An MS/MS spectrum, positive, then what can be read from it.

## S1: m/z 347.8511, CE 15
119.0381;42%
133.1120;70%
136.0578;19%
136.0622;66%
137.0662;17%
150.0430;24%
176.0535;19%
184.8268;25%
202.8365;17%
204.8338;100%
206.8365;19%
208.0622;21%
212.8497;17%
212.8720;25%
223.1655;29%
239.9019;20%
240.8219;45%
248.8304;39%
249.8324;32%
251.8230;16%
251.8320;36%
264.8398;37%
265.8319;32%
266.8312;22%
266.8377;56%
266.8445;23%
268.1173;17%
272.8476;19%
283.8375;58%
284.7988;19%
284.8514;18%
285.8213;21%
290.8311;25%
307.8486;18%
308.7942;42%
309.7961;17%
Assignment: Neutral losses: CH2O2 + H2O to 283.8375. The spectrum may be mixed. tR 1117 s.

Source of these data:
MS platform: Waters SYNAPT G2-S
